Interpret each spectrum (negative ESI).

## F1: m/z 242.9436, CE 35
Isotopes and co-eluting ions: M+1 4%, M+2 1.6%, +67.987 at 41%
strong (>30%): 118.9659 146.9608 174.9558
Likely inorganic or metal-containing ion. This scan alone may not settle the call. Eluted at 5.8 min.

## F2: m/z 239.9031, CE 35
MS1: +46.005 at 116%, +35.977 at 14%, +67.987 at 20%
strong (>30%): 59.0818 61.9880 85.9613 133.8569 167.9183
Likely inorganic or metal-containing ion. Eluted at 5.8 min.

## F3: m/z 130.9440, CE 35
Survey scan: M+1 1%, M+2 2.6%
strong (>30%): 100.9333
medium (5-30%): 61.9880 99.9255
Likely inorganic or metal-containing ion. Eluted at 5.8 min.

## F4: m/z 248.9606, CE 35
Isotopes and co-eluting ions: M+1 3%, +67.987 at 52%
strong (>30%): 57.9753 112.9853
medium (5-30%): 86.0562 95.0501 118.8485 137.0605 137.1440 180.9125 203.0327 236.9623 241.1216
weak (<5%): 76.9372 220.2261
Likely inorganic or metal-containing ion. This scan alone may not settle the call. Eluted at 5.8 min.

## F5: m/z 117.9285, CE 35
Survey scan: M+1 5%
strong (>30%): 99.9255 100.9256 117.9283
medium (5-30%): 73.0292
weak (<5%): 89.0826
Likely inorganic or metal-containing ion. Eluted at 5.8 min.

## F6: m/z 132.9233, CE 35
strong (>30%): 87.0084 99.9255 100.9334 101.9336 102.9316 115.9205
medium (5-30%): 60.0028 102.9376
Likely inorganic or metal-containing ion. Eluted at 5.8 min.

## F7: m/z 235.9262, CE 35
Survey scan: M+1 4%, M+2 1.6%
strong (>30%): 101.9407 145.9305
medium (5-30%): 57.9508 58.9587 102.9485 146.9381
Likely inorganic or metal-containing ion. Eluted at 5.8 min.

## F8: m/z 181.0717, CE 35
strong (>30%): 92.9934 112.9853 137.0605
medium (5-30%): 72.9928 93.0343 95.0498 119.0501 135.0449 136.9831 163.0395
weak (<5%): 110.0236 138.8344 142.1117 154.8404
Best ion formula, uncertain: C6H13O6-. This scan alone may not settle the call. Some main peaks are unassigned, so the spectrum may be mixed. The spectrum may be mixed. Eluted at 5.8 min.

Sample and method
Organism or sample type: Homo sapiens
Acquired on: Thermo Fusion Tribrid Orbitrap
This injection: clinical group: ulcerative colitis; material: colon biopsy; treatment: before FMT-AID; chromatography: Reversed phase; ACQUITY UPLC CSH C18 (100 x 1 mm, 1.7 um); factor: Pre-FMT; sample source: Biopsy
Title: Assessment of the effects of Faecal microbiota transplantation with anti-inflammatory diet (FMT-AID) on mucosal metabolome in patients with ulcerative colitis.
